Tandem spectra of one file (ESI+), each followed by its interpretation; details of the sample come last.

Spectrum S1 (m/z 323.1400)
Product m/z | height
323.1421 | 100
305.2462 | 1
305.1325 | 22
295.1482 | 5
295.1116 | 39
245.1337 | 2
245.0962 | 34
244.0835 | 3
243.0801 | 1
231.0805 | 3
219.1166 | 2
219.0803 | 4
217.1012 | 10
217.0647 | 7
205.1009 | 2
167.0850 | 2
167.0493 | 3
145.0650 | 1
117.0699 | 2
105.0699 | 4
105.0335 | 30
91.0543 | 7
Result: Best ion formula, uncertain: C24H19O+. Confidence 0.77. Eluted at 745 s.
Peak assignments: m/z 323.1421 C24H19O+ precursor; m/z 305.1325 C24H17+ (H2O lost); m/z 295.1482 C23H19+ (CO lost); m/z 295.1116 C22H15O+ (C2H4 lost); m/z 245.0962 C18H13O+ (C6H6 lost); m/z 231.0805 C17H11O+ (C7H8 lost); m/z 219.1166 C17H15+ (C7H4O lost); m/z 219.0803 C16H11O+ (C8H8 lost); m/z 217.1012 C17H13+ (C7H6O lost); m/z 217.0647 C16H9O+ (C8H10 lost); m/z 205.1009 C16H13+ (C8H6O lost); m/z 167.0850 C13H11+ (C11H8O lost); m/z 167.0493 C12H7O+ (C12H12 lost); m/z 117.0699 C9H9+; m/z 105.0699 C8H9+; m/z 105.0335 C7H5O+; m/z 91.0543 C7H7+

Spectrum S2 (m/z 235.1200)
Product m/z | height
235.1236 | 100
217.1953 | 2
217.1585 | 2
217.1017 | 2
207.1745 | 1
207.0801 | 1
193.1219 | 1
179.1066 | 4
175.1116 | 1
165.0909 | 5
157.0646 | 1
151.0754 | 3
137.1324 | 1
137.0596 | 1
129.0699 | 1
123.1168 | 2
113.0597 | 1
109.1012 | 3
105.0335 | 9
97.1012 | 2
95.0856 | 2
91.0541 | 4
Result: By mass alone: 129.0699 C10H9+, 123.1168 C9H15+, 109.1012 C8H13+, 97.1012 C7H13+, 95.0856 C7H11+, 91.0541 C7H7+. Commonly read as 91.0541 (benzyl or tropylium), though other structures fit. Eluted at 941 s.

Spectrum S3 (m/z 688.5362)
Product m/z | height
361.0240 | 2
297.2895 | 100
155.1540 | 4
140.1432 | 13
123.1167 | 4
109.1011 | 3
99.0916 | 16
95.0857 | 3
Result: By mass alone: 140.1432 C9H18N+, 99.0916 C5H11N2+. Eluted at 707 s.

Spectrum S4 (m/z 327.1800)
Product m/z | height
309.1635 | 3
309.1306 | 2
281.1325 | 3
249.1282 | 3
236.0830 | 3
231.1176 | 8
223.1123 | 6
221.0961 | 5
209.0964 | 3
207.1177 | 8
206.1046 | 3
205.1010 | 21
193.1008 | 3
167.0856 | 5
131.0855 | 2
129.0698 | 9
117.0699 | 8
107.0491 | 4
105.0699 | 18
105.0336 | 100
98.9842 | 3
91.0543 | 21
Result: Candidate ion formulas, none certain: C17H27O6+, score 0.39. By mass alone: 117.0699 C9H9+, 105.0699 C8H9+, 91.0543 C7H7+. Commonly read as 91.0543 (benzyl or tropylium), though other structures fit. Eluted at 859 s.

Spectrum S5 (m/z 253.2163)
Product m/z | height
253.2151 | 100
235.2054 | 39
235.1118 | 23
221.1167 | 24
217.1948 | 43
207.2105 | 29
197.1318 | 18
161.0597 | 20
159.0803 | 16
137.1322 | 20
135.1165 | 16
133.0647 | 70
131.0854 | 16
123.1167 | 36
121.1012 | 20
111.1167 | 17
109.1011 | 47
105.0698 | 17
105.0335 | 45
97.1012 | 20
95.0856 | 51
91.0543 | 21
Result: Composition C16H29O2+; not identified further. Confidence 0.95. Eluted at 749 s.
Peak assignments: m/z 253.2151 C16H29O2+ precursor; m/z 235.2054 C16H27O+ (H2O lost); m/z 217.1948 C16H25+ (2 H2O lost); m/z 207.2105 C15H27+ (CH2O2 lost); m/z 137.1322 C10H17+ (C6H12O2 lost); m/z 135.1165 C10H15+ (C6H14O2 lost); m/z 131.0854 C10H11+ (C6H18O2 lost); m/z 123.1167 C9H15+ (C7H14O2 lost); m/z 121.1012 C9H13+ (C7H16O2 lost); m/z 111.1167 C8H15+ (C8H14O2 lost); m/z 109.1011 C8H13+ (C8H16O2 lost); m/z 105.0698 C8H9+ (C8H20O2 lost); m/z 97.1012 C7H13+ (C9H16O2 lost); m/z 95.0856 C7H11+ (C9H18O2 lost); m/z 91.0543 C7H7+ (C9H22O2 lost)

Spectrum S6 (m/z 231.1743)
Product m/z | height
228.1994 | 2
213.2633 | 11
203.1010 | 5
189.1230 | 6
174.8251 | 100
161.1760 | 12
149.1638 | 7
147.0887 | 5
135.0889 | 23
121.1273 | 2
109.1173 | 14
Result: Composition C16H23O+; not identified further. A better scan would help confirm this. Much of the strong signal is not assigned to this ion. Eluted at 891 s.

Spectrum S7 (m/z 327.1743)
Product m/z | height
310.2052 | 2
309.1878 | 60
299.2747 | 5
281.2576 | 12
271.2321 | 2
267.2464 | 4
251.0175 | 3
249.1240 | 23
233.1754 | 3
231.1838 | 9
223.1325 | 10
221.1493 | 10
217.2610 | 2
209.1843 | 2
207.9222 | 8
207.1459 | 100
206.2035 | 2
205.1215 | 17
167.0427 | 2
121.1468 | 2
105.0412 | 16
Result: Composition C24H23O+; not identified further. A better scan would help confirm this. Much of the strong signal is not assigned to this ion. Eluted at 796 s.

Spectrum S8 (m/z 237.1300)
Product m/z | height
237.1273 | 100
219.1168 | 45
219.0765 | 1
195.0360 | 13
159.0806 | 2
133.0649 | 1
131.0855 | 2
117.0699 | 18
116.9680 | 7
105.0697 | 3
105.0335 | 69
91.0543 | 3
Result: C17H17O+; most likely C17H16O as [M+H]+. No structure assigned. Confidence 0.88. Eluted at 851 s.
Peak assignments: m/z 237.1273 C17H17O+ precursor; m/z 219.1168 C17H15+ (H2O lost); m/z 117.0699 C9H9+ (C8H8O lost); m/z 105.0697 C8H9+ (C9H8O lost); m/z 105.0335 C7H5O+ (C10H12 lost); m/z 91.0543 C7H7+ (C10H10O lost)

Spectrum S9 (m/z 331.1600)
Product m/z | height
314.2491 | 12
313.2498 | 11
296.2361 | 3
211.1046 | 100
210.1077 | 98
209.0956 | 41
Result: Candidate ion formulas, none certain: C19H21F2N2O+, score 0.26. Eluted at 742 s.

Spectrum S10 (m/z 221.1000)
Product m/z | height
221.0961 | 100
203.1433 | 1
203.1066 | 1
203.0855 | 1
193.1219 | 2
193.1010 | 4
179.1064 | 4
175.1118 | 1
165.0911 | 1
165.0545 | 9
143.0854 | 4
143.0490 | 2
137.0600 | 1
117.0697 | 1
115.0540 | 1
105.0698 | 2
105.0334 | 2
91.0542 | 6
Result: By mass alone: 143.0854 C11H11+, 117.0697 C9H9+, 115.0540 C9H7+, 105.0698 C8H9+, 91.0542 C7H7+. Commonly read as 91.0542 (benzyl or tropylium), though other structures fit. Eluted at 764 s.

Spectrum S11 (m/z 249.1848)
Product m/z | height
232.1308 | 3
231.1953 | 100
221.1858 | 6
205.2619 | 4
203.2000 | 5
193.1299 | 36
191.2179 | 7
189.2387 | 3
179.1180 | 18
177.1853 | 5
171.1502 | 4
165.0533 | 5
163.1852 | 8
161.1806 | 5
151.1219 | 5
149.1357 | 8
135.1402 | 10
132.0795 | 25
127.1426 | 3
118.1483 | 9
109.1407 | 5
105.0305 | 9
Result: Composition C16H25O2+; not identified further. A better scan would help confirm this. Much of the strong signal is not assigned to this ion. Eluted at 938 s.

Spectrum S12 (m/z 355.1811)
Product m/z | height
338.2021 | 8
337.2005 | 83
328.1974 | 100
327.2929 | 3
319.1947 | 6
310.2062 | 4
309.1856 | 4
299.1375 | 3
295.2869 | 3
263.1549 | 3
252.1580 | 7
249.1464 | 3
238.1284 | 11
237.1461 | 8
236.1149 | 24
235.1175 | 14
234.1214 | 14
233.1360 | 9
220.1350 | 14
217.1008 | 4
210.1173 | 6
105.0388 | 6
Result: Best ion formula, uncertain: C24H23N2O+. A better scan would help confirm this. Much of the strong signal is not assigned to this ion. Eluted at 748 s.

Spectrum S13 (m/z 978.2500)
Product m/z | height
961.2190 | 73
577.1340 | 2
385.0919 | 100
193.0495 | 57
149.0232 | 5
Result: Likely O=C1OCCOC(=O)c2ccc(cc2)C(=O)OCCOC(=O)c2ccc(cc2)C(=O)OCCOC(=O)c2ccc(cc2)C(=O)OCCOC(=O)c2ccc(cc2)C(=O)OCCOC(=O)c2ccc1cc2 (C50H40O20, [M+NH4]+). Confidence 0.79. Eluted at 920 s.
Candidates for C50H40O20 [M+NH4]+, with the chance of each: O=C1OCCOC(=O)c2ccc(cc2)C(=O)OCCOC(=O)c2ccc(cc2)C(=O)OCCOC(=O)c2ccc(cc2)C(=O)OCCOC(=O)c2ccc(cc2)C(=O)OCCOC(=O)c2ccc1cc2 79%; not listed 21%
Peak assignments: m/z 961.2190 C50H41O20+ (NH3 lost); m/z 385.0919 C20H17O8+; m/z 193.0495 C10H9O4+; m/z 149.0232 C8H5O3+

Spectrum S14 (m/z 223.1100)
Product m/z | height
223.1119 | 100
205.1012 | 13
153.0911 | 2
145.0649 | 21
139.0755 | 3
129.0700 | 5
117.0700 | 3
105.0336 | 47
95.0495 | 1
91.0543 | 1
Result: C16H15O+; most likely C16H14O as [M+H]+. No structure assigned. Confidence 0.86. Eluted at 836 s.
Candidates for C16H14O [M+H]+, with the chance of each: Dypnone, CC(=CC(=O)c1ccccc1)c1ccccc1 7%; 3-(4-methylphenyl)-1-phenylprop-2-en-1-one, Cc1ccc(C=CC(=O)c2ccccc2)cc1 7%; 3-cyclohepta-1,3,6-trien-1-yl-1-phenylprop-2-en-1-one, O=C(C=CC1=CC=CCC=C1)c1ccccc1 7%; 3-cyclohepta-1,4,6-trien-1-yl-1-phenylprop-2-en-1-one, O=C(C=CC1=CCC=CC=C1)c1ccccc1 3%; not listed 76%
Peak assignments: m/z 223.1119 C16H15O+ precursor; m/z 205.1012 C16H13+ (H2O lost); m/z 145.0649 C10H9O+ (C6H6 lost); m/z 129.0700 C10H9+ (C6H6O lost); m/z 117.0700 C9H9+ (C7H6O lost); m/z 105.0336 C7H5O+ (C9H10 lost)

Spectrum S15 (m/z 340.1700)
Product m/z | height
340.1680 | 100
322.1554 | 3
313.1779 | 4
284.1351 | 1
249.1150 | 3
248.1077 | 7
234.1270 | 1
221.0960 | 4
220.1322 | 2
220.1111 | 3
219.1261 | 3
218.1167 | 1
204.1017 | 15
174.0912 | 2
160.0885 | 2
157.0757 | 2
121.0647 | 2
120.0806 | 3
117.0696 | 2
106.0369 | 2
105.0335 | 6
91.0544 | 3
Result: By mass alone: 120.0806 C8H10N+, 117.0696 C9H9+, 91.0544 C7H7+. Commonly read as 120.0806 (phenylalanine immonium), 91.0544 (benzyl or tropylium), though other structures fit. Eluted at 874 s.

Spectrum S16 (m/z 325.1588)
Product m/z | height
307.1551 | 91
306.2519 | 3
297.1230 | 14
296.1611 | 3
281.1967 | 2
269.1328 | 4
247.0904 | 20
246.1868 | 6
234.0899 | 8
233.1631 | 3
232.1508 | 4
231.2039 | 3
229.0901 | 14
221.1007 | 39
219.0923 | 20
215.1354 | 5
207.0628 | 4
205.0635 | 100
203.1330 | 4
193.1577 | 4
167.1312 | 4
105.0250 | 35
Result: Composition C24H21O+; not identified further. A better scan would help confirm this. Much of the strong signal is not assigned to this ion. Eluted at 825 s.

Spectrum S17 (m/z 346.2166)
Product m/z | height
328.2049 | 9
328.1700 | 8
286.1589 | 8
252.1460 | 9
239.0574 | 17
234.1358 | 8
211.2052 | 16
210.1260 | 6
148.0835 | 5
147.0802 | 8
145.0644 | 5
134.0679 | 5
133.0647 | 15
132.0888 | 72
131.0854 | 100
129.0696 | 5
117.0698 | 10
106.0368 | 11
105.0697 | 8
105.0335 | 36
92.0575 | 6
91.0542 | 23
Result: By mass alone: 131.0854 C10H11+, 129.0696 C10H9+, 117.0698 C9H9+, 105.0697 C8H9+, 91.0542 C7H7+. Commonly read as 91.0542 (benzyl or tropylium), though other structures fit. Eluted at 916 s.

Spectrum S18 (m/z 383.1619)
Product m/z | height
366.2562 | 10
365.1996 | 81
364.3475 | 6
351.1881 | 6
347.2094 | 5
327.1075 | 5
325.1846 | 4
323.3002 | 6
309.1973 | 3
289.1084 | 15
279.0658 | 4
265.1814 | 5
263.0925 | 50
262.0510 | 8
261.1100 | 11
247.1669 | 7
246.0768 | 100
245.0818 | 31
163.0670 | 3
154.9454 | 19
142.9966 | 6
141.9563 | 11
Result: Composition C24H24NaO3+; not identified further. A better scan would help confirm this. Much of the strong signal is not assigned to this ion. Eluted at 816 s.

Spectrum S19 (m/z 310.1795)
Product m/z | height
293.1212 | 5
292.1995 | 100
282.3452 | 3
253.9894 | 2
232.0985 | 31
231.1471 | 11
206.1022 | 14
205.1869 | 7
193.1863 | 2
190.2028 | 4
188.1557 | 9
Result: Composition C20H24NO2+; not identified further. A better scan would help confirm this. Much of the strong signal is not assigned to this ion. Eluted at 823 s.

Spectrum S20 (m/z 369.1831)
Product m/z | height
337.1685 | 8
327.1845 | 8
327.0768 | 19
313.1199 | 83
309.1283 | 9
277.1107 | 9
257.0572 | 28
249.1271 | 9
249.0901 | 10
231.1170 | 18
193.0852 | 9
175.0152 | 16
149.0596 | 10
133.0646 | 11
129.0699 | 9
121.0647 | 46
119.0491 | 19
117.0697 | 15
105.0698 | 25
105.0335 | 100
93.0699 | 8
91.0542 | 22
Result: Candidate ion formulas, none certain: C19H30O5P+, score 0.37. Mass differences fit C4H8 to 313.1199. By mass alone: 129.0699 C10H9+, 117.0697 C9H9+, 105.0698 C8H9+, 93.0699 C7H9+, 91.0542 C7H7+. Commonly read as 91.0542 (benzyl or tropylium), though other structures fit. Eluted at 746 s.

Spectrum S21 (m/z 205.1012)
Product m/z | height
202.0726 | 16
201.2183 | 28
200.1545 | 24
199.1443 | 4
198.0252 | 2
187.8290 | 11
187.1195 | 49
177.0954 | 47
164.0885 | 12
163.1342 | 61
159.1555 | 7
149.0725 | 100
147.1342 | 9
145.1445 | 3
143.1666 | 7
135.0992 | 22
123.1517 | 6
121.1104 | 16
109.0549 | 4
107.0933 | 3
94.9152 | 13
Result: Best ion formula, uncertain: C16H13+. This ion alone may not settle the call. Much of the strong signal is not assigned to this ion. Eluted at 899 s.

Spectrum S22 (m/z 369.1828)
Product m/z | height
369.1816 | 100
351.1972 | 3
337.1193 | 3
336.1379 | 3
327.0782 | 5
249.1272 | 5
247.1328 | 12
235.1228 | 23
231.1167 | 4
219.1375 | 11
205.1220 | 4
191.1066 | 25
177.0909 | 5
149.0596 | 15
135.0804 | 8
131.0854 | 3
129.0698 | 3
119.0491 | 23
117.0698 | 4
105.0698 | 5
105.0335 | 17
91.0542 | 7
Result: C21H25N2O4+; most likely C21H24N2O4 as [M+H]+. No structure assigned. Confidence 0.72. Eluted at 917 s.
Peak assignments: m/z 369.1816 C21H25N2O4+ precursor; m/z 249.1272 C18H17O+ (C3H8N2O3 lost); m/z 247.1328 C15H19O3+ (C6H6N2O lost); m/z 235.1228 C16H15N2+ (C5H10O4 lost); m/z 231.1167 C18H15+ (C3H10N2O4 lost); m/z 219.1375 C14H19O2+ (C7H6N2O2 lost); m/z 205.1220 C13H17O2+ (C8H8N2O2 lost); m/z 191.1066 C12H15O2+ (C9H10N2O2 lost); m/z 177.0909 C11H13O2+ (C10H12N2O2 lost); m/z 149.0596 C9H9O2+; m/z 135.0804 C9H11O+; m/z 131.0854 C10H11+; m/z 129.0698 C10H9+; m/z 119.0491 C8H7O+; m/z 117.0698 C9H9+; m/z 105.0698 C8H9+; m/z 105.0335 C7H5O+; m/z 91.0542 C7H7+

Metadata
Sample origin: Homo sapiens
Instrument: LTQ Orbitrap Velos
Treatment: icMERS-CoV infection
Extract: MPLEx chloroform/methanol, lipid phase
Time: 12 h
Method: lipidomics, positive mode, LC-MS/MS, LTQ Orbitrap Velos
Material: primary human airway epithelial cells
Dataset: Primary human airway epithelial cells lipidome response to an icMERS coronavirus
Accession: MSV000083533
